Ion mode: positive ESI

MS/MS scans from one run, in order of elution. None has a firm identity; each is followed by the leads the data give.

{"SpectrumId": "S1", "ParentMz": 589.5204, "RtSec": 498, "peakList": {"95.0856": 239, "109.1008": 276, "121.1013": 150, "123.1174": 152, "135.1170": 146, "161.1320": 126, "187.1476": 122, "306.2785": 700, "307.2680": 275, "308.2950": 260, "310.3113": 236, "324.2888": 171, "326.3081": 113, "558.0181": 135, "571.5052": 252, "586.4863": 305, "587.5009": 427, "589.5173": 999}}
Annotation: Small ions: 161.1320 C12H17+, 135.1170 C10H15+, 121.1013 C9H13+, 109.1008 C8H13+, 95.0856 C7H11+.

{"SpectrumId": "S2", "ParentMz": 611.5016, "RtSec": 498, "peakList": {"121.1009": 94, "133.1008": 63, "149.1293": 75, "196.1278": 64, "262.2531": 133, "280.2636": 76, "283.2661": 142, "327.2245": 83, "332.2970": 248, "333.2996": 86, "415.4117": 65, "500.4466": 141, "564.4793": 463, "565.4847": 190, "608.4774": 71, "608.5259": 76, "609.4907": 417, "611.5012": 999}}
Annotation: Small ions: 133.1008 C10H13+, 121.1009 C9H13+.

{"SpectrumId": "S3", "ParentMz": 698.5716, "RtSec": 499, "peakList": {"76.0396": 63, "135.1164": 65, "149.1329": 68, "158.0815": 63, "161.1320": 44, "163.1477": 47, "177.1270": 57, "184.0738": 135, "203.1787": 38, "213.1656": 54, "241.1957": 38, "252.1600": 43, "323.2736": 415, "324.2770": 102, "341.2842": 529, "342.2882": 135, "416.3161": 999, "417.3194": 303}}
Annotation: [M+H]+ of C44H75NO5; a weak lead is CCCCCCCCC=CCCCCCCCC(=O)OC1CCC2(C)C(CCC3C2CCC2(C)C(C(C)CCC(=O)NCC(=O)O)CCC32)C1 or something close to it. Class: Steroids and steroid derivatives. Estimated probability 0.64.
Peak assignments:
- 416.3161: C26H42NO3+
- 341.2842: C24H37O+
- 323.2736: C24H35+
- 252.1600: C14H22NO3+
- 184.0738: C9H12O4+•
- 177.1270: C12H17O+
- 163.1477: C12H19+
- 161.1320: C12H17+
- 158.0815: C7H12NO3+
- 149.1329: C11H17+
- 135.1164: C10H15+
- 76.0396: C2H6NO2+
Possible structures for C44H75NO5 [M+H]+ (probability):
- CCCCCCCCC=CCCCCCCCC(=O)OC1CCC2(C)C(CCC3C2CCC2(C)C(C(C)CCC(=O)NCC(=O)O)CCC32)C1 (0.64)
- none of these (0.36)

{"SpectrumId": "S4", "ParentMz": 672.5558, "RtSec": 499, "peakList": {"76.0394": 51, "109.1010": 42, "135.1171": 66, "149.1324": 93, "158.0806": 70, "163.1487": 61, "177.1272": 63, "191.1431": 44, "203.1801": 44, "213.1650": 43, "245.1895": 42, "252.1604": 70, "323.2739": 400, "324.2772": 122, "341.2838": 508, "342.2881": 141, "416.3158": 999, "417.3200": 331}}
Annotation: [M+H]+ of C42H73NO5; a weak lead is CCCCCCCCCCCCCCCC(=O)OC1CCC2(C)C(CCC3C2CCC2(C)C(C(C)CCC(=O)NCC(=O)O)CCC32)C1 or something close to it. Class: Steroids and steroid derivatives. Estimated probability 0.51.
Peak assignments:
- 416.3158: C26H42NO3+
- 341.2838: C24H37O+
- 323.2739: C24H35+
- 245.1895: C17H25O+
- 203.1801: C15H23+
- 191.1431: C13H19O+
- 177.1272: C12H17O+
- 163.1487: C12H19+
- 158.0806: C7H12NO3+
- 149.1324: C11H17+
- 135.1171: C10H15+
- 109.1010: C8H13+
- 76.0394: C2H6NO2+
Possible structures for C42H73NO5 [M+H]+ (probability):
- CCCCCCCCCCCCCCCC(=O)OC1CCC2(C)C(CCC3C2CCC2(C)C(C(C)CCC(=O)NCC(=O)O)CCC32)C1 (0.51)
- CCCCCCCCCCCCCCCC(=O)OC1CC2C(CCC3CCCCC32C)C2CCC(C(C)CCC(=O)NCC(=O)O)C12C (in silico) (0.03)
- none of these (0.46)

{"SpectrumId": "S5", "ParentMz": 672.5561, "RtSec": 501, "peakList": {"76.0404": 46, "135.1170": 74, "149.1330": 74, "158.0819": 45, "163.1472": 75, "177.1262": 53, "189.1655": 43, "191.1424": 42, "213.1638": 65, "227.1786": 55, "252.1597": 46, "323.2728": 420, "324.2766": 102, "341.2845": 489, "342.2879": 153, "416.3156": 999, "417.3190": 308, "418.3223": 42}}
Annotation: [M+H]+ of C42H73NO5; a weak lead is CCCCCCCCCCCCCCCC(=O)OC1CCC2(C)C(CCC3C2CCC2(C)C(C(C)CCC(=O)NCC(=O)O)CCC32)C1 or something close to it. Class: Steroids and steroid derivatives. Estimated probability 0.56.
Peak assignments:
- 416.3156: C26H42NO3+
- 341.2845: C24H37O+
- 323.2728: C24H35+
- 252.1597: C14H22NO3+
- 227.1786: C17H23+
- 213.1638: C16H21+
- 191.1424: C13H19O+
- 163.1472: C12H19+
- 158.0819: C7H12NO3+
- 149.1330: C11H17+
- 135.1170: C10H15+
Possible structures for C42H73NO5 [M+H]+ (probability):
- CCCCCCCCCCCCCCCC(=O)OC1CCC2(C)C(CCC3C2CCC2(C)C(C(C)CCC(=O)NCC(=O)O)CCC32)C1 (0.56)
- CCCCCCCCCCCCCCCC(=O)OC1CC2C(CCC3CCCCC32C)C2CCC(C(C)CCC(=O)NCC(=O)O)C12C (in silico) (0.03)
- CCCCCCCCCCCCCCCC(=O)OC1CC2CCCCC2(C)C2CCC3(C)C(C(C)CCC(=O)NCC(=O)O)CCC3C12 (in silico) (0.03)
- none of these (0.38)

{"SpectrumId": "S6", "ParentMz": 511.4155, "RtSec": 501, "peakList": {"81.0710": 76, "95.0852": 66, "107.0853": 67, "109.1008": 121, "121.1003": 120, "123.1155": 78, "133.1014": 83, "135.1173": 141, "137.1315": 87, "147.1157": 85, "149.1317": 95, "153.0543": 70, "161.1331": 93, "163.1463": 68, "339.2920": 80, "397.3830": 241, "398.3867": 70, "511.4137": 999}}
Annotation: Small ions: 153.0543 C8H9O3+, 133.1014 C10H13+, 109.1008 C8H13+, 107.0853 C8H11+, 95.0852 C7H11+.

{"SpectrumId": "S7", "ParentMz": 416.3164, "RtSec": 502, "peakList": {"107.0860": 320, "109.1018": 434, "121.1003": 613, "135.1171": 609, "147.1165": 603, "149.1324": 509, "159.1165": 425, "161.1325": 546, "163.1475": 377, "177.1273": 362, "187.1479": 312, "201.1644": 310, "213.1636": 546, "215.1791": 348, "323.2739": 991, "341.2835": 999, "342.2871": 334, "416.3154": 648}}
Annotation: [M+H-H2O]+ of C26H43NO4; best candidate, uncertain: Glycolithocholic acid, CC(CCC(=O)NCC(=O)O)C1CCC2C3CCC4CC(O)CCC4(C)C3CCC12C. Class: Steroids and steroid derivatives. Estimated probability 0.69.
Peak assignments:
- 416.3154: C26H42NO3+ (precursor)
- 341.2835: C24H37O+ loss of C2H5NO2
- 323.2739: C24H35+ loss of C2H7NO3
- 215.1791: C16H23+
- 213.1636: C16H21+
- 201.1644: C15H21+
- 187.1479: C14H19+
- 177.1273: C12H17O+
- 163.1475: C12H19+
- 161.1325: C12H17+
- 159.1165: C12H15+
- 149.1324: C11H17+
- 147.1165: C11H15+
- 135.1171: C10H15+
- 121.1003: C9H13+
- 109.1018: C8H13+
- 107.0860: C8H11+
Possible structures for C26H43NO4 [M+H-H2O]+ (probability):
- Glycolithocholic acid, CC(CCC(=O)NCC(=O)O)C1CCC2C3CCC4CC(O)CCC4(C)C3CCC12C (0.69)
- none of these (0.31)

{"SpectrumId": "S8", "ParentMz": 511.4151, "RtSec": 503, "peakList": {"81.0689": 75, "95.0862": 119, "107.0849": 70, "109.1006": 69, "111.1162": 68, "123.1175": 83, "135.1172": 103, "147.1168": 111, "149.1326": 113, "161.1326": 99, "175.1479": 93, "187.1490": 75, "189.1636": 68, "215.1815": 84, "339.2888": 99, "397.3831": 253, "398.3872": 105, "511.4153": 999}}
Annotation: Small ions: 161.1326 C12H17+, 149.1326 C11H17+, 147.1168 C11H15+, 135.1172 C10H15+.

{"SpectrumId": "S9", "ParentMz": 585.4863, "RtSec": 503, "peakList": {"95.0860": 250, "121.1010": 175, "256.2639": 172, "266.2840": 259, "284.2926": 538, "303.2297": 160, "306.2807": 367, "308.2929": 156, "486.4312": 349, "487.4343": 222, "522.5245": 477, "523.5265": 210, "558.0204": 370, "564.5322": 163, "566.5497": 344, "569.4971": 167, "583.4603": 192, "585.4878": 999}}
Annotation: Small ions: 121.1010 C9H13+.

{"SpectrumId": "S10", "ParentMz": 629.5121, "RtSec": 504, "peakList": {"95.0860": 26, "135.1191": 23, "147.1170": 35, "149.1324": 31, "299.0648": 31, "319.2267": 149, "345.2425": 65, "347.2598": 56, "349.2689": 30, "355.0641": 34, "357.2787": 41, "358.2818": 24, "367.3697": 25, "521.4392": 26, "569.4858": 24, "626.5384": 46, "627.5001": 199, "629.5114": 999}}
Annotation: Small ions: 149.1324 C11H17+, 147.1170 C11H15+.

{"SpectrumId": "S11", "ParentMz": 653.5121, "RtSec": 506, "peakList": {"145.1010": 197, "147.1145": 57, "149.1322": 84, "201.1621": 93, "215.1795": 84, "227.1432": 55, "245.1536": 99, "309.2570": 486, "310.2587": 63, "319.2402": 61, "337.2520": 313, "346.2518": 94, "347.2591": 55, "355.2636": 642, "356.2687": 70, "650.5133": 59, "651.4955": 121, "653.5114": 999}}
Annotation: Likely formula C42H68O5 ([M+H]+, ion C42H69O5+). Class: Steroids and steroid derivatives. Estimated probability 0.87.
Peak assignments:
- 653.5114: C42H69O5+ (precursor)
- 355.2636: C24H35O2+
- 337.2520: C24H33O+
- 309.2570: C23H33+
- 245.1536: C16H21O2+
- 227.1432: C16H19O+
- 215.1795: C16H23+
- 149.1322: C11H17+
- 145.1010: C11H13+
Possible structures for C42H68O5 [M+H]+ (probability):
- CCCCCC=CCC=CCCCCCCCC(=O)OC1CCC2(C)C(CCC3C2CC(=O)C2(C)C(C(C)CCC(=O)O)CCC32)C1 (in silico) (0.21)
- none of these (0.79)

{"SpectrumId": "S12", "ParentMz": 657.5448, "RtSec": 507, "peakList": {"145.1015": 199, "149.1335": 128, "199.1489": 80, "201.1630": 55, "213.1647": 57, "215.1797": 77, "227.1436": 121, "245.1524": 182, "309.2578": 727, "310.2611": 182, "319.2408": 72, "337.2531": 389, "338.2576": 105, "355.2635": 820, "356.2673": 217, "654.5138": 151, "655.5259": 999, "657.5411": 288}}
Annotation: Likely formula C42H72O5 ([M+H]+, ion C42H73O5+). Estimated probability 0.82.
Peak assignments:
- 657.5411: C42H73O5+ (precursor)
- 355.2635: C24H35O2+
- 337.2531: C24H33O+
- 309.2578: C23H33+
- 227.1436: C16H19O+
- 215.1797: C16H23+
- 213.1647: C16H21+
- 201.1630: C15H21+
- 199.1489: C15H19+
- 145.1015: C11H13+
Possible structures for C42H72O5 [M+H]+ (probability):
- CCCCCCCCCCCCCCCCCC(=O)OC1CCC2(C)C(CCC3C2CC(=O)C2(C)C(C(C)CCC(=O)O)CCC32)C1 (in silico) (0.15)
- CCCCCCC(O)CC=CCCCCCCCCOC(=O)CCC(C)C1CCC2C3CCC4CC(O)CCC4(C)C3CC(=O)C12C (in silico) (0.03)
- none of these (0.82)

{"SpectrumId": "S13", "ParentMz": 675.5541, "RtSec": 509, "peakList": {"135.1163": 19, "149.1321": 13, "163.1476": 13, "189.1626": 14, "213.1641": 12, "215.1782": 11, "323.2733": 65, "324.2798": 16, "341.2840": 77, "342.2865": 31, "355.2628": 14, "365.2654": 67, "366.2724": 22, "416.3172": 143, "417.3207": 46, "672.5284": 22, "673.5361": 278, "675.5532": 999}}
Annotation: Best ion formula, uncertain: C42H75O6+. A better scan would help confirm this.

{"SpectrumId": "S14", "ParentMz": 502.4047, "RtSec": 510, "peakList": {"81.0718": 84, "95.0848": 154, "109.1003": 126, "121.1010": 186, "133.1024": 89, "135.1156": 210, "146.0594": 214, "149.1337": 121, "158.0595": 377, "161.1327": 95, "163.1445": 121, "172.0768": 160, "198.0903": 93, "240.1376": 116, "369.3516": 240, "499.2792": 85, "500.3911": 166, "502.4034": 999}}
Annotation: Best ion formula, uncertain: C35H52NO+. Class: Steroids and steroid derivatives. Estimated probability 0.68.
Peak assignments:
- 502.4034: C35H52NO+ (precursor)
- 369.3516: C27H45+
- 240.1376: C16H18NO+
- 198.0903: C13H12NO+
- 161.1327: C12H17+
- 158.0595: C10H8NO+
- 146.0594: C9H8NO+
- 121.1010: C9H13+
- 109.1003: C8H13+
- 95.0848: C7H11+
Possible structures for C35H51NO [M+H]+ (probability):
- CC(C)CCCC(C)C1CCC2C3CC=C4CC(C5C(=O)Nc6ccccc65)CCC4(C)C3CCC12C (in silico) (0.09)
- CC(C)CCCC(C)C1CCC2C3CC=C4CC(c5c[nH]c6ccc(O)cc56)CCC4(C)C3CCC12C (in silico) (0.03)
- none of these (0.88)

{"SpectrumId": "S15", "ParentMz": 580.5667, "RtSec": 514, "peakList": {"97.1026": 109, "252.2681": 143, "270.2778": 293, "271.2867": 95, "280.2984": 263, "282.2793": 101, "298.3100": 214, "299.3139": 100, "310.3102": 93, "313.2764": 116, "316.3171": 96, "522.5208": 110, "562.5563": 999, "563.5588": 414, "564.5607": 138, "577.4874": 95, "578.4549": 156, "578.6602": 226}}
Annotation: Best ion formula, uncertain: C37H74NO3+. This spectrum alone may not be enough to confirm it.
